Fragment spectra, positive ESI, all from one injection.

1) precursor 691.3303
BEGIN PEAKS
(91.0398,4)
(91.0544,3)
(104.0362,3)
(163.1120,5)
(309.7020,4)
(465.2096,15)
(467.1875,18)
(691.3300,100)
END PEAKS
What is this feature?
C34H52NaO13+; most likely C34H52O13 as [M+Na]+. No structure assigned. This scan alone may not settle the call. Confidence 0.76. Retention time: 5.0 min.
Assigned peaks: m/z 691.3300 C34H52NaO13+ precursor; m/z 465.2096 C22H34NaO9+; m/z 163.1120 C11H15O+; m/z 91.0544 C7H7+; m/z 91.0398 C3H7O3+

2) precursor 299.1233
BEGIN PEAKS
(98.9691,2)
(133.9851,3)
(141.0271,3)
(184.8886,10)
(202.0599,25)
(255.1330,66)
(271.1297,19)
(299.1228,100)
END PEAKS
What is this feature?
Mass differences fit CO to 271.1297, CO2 to 255.1330. Retention time: 4.8 min.

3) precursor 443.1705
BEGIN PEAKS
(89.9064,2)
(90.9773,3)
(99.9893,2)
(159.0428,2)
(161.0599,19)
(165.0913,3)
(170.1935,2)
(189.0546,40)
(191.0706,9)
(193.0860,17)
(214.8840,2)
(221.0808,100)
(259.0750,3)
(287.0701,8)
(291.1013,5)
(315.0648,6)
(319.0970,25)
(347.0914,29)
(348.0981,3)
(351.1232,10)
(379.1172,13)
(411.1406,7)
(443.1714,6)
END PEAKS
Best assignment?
Ion formula probably C24H27O8+. Confidence 0.66. Retention time: 5.3 min.
Assigned peaks: m/z 443.1714 C24H27O8+ precursor; m/z 351.1232 C21H19O5+ (C3H8O3 lost); m/z 347.0914 C21H15O5+ (C3H12O3 lost); m/z 291.1013 C19H15O3+; m/z 221.0808 C12H13O4+; m/z 193.0860 C11H13O3+; m/z 191.0706 C11H11O3+; m/z 189.0546 C11H9O3+; m/z 161.0599 C10H9O2+

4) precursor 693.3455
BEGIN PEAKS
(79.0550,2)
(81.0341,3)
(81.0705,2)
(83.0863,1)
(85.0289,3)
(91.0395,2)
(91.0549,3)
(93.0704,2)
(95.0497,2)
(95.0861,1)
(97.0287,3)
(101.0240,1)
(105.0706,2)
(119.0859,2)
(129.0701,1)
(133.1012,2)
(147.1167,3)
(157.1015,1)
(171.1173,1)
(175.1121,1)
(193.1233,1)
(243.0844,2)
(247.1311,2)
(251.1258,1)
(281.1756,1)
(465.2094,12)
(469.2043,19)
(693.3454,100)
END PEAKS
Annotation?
Ion formula probably C34H54NaO13+. Confidence 0.63. Retention time: 4.7 min.
Assigned peaks: m/z 693.3454 C34H54NaO13+ precursor; m/z 469.2043 C21H34NaO10+; m/z 465.2094 C22H34NaO9+; m/z 281.1756 C16H25O4+; m/z 251.1258 C12H20NaO4+; m/z 247.1311 C13H20NaO3+; m/z 243.0844 C9H16NaO6+; m/z 193.1233 C12H17O2+; m/z 175.1121 C12H15O+; m/z 171.1173 C13H15+; m/z 157.1015 C12H13+; m/z 147.1167 C11H15+; m/z 133.1012 C10H13+; m/z 129.0701 C10H9+; m/z 119.0859 C9H11+; m/z 105.0706 C8H9+; m/z 101.0240 C4H5O3+; m/z 97.0287 C5H5O2+; m/z 95.0861 C7H11+; m/z 95.0497 C6H7O+; m/z 93.0704 C7H9+; m/z 91.0549 C7H7+; m/z 91.0395 C3H7O3+; m/z 85.0289 C4H5O2+; m/z 83.0863 C6H11+; m/z 81.0705 C6H9+; m/z 81.0341 C5H5O+; m/z 79.0550 C6H7+

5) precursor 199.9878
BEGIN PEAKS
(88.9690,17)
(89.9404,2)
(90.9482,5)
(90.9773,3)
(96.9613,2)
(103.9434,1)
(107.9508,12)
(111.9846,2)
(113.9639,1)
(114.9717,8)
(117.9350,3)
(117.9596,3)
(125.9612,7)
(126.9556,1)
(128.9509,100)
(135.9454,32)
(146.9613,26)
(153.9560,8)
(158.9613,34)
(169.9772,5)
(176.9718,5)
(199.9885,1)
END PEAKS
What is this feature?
Likely inorganic or metal-containing ion. Confidence 0.80. Retention time: 5.0 min.

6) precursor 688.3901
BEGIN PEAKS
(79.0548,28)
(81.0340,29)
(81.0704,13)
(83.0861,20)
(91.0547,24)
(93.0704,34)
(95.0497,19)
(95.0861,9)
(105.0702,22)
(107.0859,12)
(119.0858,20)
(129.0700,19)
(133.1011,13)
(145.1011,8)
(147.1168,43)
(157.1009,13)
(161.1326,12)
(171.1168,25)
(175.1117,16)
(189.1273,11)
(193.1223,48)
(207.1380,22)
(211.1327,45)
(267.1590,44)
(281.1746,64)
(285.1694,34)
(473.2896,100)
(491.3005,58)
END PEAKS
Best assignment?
C34H58NO13+; most likely C34H54O13 as [M+NH4]+. No structure assigned. Confidence 0.88. Retention time: 4.7 min.
Assigned peaks: m/z 491.3005 C28H43O7+; m/z 285.1694 C15H25O5+; m/z 281.1746 C16H25O4+; m/z 267.1590 C15H23O4+; m/z 211.1327 C12H19O3+; m/z 207.1380 C13H19O2+; m/z 193.1223 C12H17O2+; m/z 189.1273 C13H17O+; m/z 175.1117 C12H15O+; m/z 171.1168 C13H15+; m/z 161.1326 C12H17+; m/z 157.1009 C12H13+; m/z 147.1168 C11H15+; m/z 145.1011 C11H13+; m/z 133.1011 C10H13+; m/z 129.0700 C10H9+; m/z 119.0858 C9H11+; m/z 107.0859 C8H11+; m/z 105.0702 C8H9+; m/z 95.0861 C7H11+; m/z 95.0497 C6H7O+; m/z 93.0704 C7H9+; m/z 91.0547 C7H7+; m/z 83.0861 C6H11+; m/z 81.0704 C6H9+; m/z 81.0340 C5H5O+; m/z 79.0548 C6H7+

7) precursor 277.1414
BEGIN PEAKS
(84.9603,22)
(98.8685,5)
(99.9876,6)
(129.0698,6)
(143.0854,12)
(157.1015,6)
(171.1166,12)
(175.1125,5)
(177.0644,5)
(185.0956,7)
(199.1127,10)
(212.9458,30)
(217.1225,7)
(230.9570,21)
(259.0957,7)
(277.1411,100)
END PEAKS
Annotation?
The ion is C14H22NaO4+. Another ion of the same compound would help confirm this. Retention time: 4.8 min.

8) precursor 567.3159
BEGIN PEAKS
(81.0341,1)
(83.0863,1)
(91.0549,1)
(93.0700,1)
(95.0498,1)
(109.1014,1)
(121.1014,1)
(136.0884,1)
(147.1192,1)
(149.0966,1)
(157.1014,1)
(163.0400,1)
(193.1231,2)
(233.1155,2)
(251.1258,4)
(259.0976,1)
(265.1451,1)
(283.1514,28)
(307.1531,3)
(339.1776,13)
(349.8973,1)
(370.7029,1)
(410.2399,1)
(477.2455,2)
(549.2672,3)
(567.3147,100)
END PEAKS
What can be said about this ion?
C28H48NaO10+; most likely C28H48O10 as [M+Na]+. No structure assigned. This scan alone may not settle the call. Confidence 0.79. Retention time: 4.7 min.
Assigned peaks: m/z 567.3147 C28H48NaO10+ precursor; m/z 477.2455 C24H38NaO8+ (C4H10O2 lost); m/z 339.1776 C16H28NaO6+; m/z 307.1531 C15H24NaO5+; m/z 283.1514 C13H24NaO5+; m/z 259.0976 C15H15O4+; m/z 251.1258 C12H20NaO4+; m/z 233.1155 C12H18NaO3+; m/z 193.1231 C12H17O2+; m/z 163.0400 C9H7O3+; m/z 93.0700 C7H9+

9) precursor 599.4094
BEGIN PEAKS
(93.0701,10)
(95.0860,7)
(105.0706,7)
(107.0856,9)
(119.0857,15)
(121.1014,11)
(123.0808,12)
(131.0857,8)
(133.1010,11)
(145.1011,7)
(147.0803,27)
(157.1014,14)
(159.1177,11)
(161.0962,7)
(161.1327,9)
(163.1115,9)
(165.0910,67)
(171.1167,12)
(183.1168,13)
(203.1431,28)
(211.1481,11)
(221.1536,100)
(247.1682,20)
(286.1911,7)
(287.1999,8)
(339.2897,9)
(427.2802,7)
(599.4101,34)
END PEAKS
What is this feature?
Ion formula probably C40H55O4+. Confidence 0.81. Retention time: 5.3 min.
Assigned peaks: m/z 599.4101 C40H55O4+ precursor; m/z 339.2897 C21H39O3+; m/z 221.1536 C14H21O2+; m/z 211.1481 C16H19+; m/z 203.1431 C14H19O+; m/z 183.1168 C14H15+; m/z 171.1167 C13H15+; m/z 165.0910 C10H13O2+; m/z 163.1115 C11H15O+; m/z 161.1327 C12H17+; m/z 161.0962 C11H13O+; m/z 159.1177 C12H15+; m/z 157.1014 C12H13+; m/z 147.0803 C10H11O+; m/z 145.1011 C11H13+; m/z 133.1010 C10H13+; m/z 131.0857 C10H11+; m/z 123.0808 C8H11O+; m/z 121.1014 C9H13+; m/z 119.0857 C9H11+; m/z 107.0856 C8H11+; m/z 105.0706 C8H9+; m/z 95.0860 C7H11+; m/z 93.0701 C7H9+

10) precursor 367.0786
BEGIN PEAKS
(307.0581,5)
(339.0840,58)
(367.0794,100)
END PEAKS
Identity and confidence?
C18H16NaO7+; most likely C18H16O7 as [M+Na]+. No structure assigned. This scan alone may not settle the call. Confidence 0.87. Retention time: 4.9 min.
Assigned peaks: m/z 367.0794 C18H16NaO7+ precursor; m/z 339.0840 C17H16NaO6+ (CO lost); m/z 307.0581 C16H12NaO5+ (C2H4O2 lost)

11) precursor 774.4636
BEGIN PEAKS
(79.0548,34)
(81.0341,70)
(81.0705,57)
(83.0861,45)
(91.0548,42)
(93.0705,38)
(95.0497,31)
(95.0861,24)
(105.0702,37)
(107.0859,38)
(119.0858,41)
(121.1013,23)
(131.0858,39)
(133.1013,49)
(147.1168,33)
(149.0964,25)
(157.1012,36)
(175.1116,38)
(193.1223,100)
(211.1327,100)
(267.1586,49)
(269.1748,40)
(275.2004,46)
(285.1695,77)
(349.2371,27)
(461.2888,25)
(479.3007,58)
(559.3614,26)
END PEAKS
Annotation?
C39H68NO14+; most likely C39H64O14 as [M+NH4]+. No structure assigned. Confidence 0.80. Retention time: 5.0 min.
Assigned peaks: m/z 479.3007 C27H43O7+; m/z 349.2371 C21H33O4+; m/z 285.1695 C15H25O5+; m/z 275.2004 C18H27O2+; m/z 269.1748 C15H25O4+; m/z 211.1327 C12H19O3+; m/z 193.1223 C12H17O2+; m/z 175.1116 C12H15O+; m/z 157.1012 C12H13+; m/z 149.0964 C10H13O+; m/z 147.1168 C11H15+; m/z 133.1013 C10H13+; m/z 131.0858 C10H11+; m/z 121.1013 C9H13+; m/z 119.0858 C9H11+; m/z 107.0859 C8H11+; m/z 105.0702 C8H9+; m/z 95.0861 C7H11+; m/z 95.0497 C6H7O+; m/z 93.0705 C7H9+; m/z 91.0548 C7H7+; m/z 83.0861 C6H11+; m/z 81.0705 C6H9+; m/z 81.0341 C5H5O+; m/z 79.0548 C6H7+

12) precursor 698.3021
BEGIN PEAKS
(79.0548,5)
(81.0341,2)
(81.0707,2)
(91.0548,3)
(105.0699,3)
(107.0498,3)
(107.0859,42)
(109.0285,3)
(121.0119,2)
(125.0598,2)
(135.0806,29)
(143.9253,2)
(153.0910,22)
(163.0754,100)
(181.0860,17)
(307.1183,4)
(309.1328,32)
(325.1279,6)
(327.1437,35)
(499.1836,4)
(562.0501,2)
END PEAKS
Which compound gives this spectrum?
Ion formula probably C33H48NO15+. Confidence 0.66. Retention time: 4.7 min.
Assigned peaks: m/z 327.1437 C16H23O7+; m/z 325.1279 C16H21O7+; m/z 307.1183 C16H19O6+; m/z 181.0860 C10H13O3+; m/z 163.0754 C10H11O2+; m/z 153.0910 C9H13O2+; m/z 135.0806 C9H11O+; m/z 107.0859 C8H11+; m/z 79.0548 C6H7+

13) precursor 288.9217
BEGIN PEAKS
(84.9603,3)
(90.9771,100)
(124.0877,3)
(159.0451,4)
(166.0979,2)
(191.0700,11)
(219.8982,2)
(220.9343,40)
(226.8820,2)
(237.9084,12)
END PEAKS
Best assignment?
Likely inorganic or metal-containing ion. Confidence 0.80. Retention time: 5.0 min.

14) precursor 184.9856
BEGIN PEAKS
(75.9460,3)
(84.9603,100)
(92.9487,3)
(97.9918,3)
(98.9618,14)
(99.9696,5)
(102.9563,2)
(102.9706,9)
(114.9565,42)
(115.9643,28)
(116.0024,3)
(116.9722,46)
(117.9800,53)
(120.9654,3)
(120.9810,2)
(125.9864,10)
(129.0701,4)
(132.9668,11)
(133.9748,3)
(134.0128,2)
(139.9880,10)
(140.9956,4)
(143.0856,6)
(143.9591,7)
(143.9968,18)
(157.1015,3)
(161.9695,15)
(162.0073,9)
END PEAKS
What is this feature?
Likely inorganic or metal-containing ion. Confidence 0.80. Retention time: 4.7 min.

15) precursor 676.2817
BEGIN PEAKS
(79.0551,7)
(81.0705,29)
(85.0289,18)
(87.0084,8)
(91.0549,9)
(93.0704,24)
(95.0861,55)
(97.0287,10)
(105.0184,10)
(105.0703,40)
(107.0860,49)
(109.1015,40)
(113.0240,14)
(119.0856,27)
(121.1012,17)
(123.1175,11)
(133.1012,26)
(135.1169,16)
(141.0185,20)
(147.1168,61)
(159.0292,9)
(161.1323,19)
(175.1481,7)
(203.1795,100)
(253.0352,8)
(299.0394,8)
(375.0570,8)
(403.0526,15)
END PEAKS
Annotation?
C30H46NO16+; most likely C30H42O16 as [M+NH4]+. No structure assigned. Confidence 0.83. Retention time: 4.9 min.
Assigned peaks: m/z 403.0526 C15H15O13+; m/z 375.0570 C14H15O12+; m/z 253.0352 C11H9O7+; m/z 203.1795 C15H23+; m/z 175.1481 C13H19+; m/z 161.1323 C12H17+; m/z 159.0292 C6H7O5+; m/z 147.1168 C11H15+; m/z 141.0185 C6H5O4+; m/z 135.1169 C10H15+; m/z 133.1012 C10H13+; m/z 123.1175 C9H15+; m/z 121.1012 C9H13+; m/z 119.0856 C9H11+; m/z 113.0240 C5H5O3+; m/z 109.1015 C8H13+; m/z 107.0860 C8H11+; m/z 105.0703 C8H9+; m/z 105.0184 C3H5O4+; m/z 97.0287 C5H5O2+; m/z 95.0861 C7H11+; m/z 93.0704 C7H9+; m/z 91.0549 C7H7+; m/z 87.0084 C3H3O3+; m/z 85.0289 C4H5O2+; m/z 81.0705 C6H9+; m/z 79.0551 C6H7+

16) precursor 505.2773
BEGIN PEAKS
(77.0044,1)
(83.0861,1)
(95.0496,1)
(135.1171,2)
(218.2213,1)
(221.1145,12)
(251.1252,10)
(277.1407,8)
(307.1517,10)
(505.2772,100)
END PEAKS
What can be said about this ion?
C26H42NaO8+; most likely C26H42O8 as [M+Na]+. No structure assigned. Confidence 0.86. Retention time: 5.2 min.
Assigned peaks: m/z 505.2772 C26H42NaO8+ precursor; m/z 307.1517 C15H24NaO5+; m/z 277.1407 C14H22NaO4+; m/z 251.1252 C12H20NaO4+; m/z 221.1145 C11H18NaO3+; m/z 135.1171 C10H15+; m/z 95.0496 C6H7O+; m/z 83.0861 C6H11+

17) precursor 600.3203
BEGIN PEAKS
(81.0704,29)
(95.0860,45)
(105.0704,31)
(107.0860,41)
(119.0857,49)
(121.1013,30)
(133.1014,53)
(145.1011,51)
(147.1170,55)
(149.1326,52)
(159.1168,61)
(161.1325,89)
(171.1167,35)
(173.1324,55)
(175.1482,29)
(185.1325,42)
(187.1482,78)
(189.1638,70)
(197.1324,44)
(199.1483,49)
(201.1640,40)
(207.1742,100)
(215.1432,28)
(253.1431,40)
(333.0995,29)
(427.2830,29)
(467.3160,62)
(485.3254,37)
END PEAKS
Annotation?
C30H50NO9S+; most likely C30H46O9S as [M+NH4]+. No structure assigned. Confidence 0.89. Retention time: 4.8 min.
Assigned peaks: m/z 253.1431 C14H21O4+; m/z 215.1432 C15H19O+; m/z 207.1742 C14H23O+; m/z 201.1640 C15H21+; m/z 199.1483 C15H19+; m/z 197.1324 C15H17+; m/z 189.1638 C14H21+; m/z 187.1482 C14H19+; m/z 185.1325 C14H17+; m/z 175.1482 C13H19+; m/z 173.1324 C13H17+; m/z 171.1167 C13H15+; m/z 161.1325 C12H17+; m/z 159.1168 C12H15+; m/z 149.1326 C11H17+; m/z 147.1170 C11H15+; m/z 145.1011 C11H13+; m/z 133.1014 C10H13+; m/z 121.1013 C9H13+; m/z 119.0857 C9H11+; m/z 107.0860 C8H11+; m/z 105.0704 C8H9+; m/z 95.0860 C7H11+; m/z 81.0704 C6H9+

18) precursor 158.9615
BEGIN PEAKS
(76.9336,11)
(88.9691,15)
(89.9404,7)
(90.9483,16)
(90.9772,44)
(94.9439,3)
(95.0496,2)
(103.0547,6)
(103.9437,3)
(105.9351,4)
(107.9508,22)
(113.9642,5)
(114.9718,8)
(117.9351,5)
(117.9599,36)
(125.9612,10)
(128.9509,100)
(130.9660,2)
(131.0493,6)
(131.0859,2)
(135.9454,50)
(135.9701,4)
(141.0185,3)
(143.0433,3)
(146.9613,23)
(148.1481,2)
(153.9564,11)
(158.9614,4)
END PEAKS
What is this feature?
Likely inorganic or metal-containing ion. Confidence 0.80. Retention time: 5.1 min.

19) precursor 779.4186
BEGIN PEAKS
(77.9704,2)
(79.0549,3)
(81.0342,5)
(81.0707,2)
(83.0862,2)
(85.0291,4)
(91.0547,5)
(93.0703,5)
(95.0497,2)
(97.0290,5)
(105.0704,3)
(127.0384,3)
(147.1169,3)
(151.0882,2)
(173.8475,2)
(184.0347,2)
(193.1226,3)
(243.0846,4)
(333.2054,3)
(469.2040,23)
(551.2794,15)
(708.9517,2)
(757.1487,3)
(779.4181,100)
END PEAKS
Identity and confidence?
Ion formula probably C39H64NaO14+. Confidence 0.72. Retention time: 4.9 min.
Assigned peaks: m/z 779.4181 C39H64NaO14+ precursor; m/z 469.2040 C21H34NaO10+; m/z 333.2054 C18H30NaO4+; m/z 243.0846 C9H16NaO6+; m/z 193.1226 C12H17O2+; m/z 147.1169 C11H15+; m/z 127.0384 C6H7O3+; m/z 105.0704 C8H9+; m/z 97.0290 C5H5O2+; m/z 95.0497 C6H7O+; m/z 93.0703 C7H9+; m/z 91.0547 C7H7+; m/z 85.0291 C4H5O2+; m/z 83.0862 C6H11+; m/z 81.0707 C6H9+; m/z 81.0342 C5H5O+; m/z 79.0549 C6H7+

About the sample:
Organism or sample type: Stachytarpheta cayennensis
Instrument: Q Exactive
Method: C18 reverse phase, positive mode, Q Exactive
Material: plant
Latitude and longitude as deposited: 21.63 N, 158.04 W
Extract: methanol-water (4:1)
Project: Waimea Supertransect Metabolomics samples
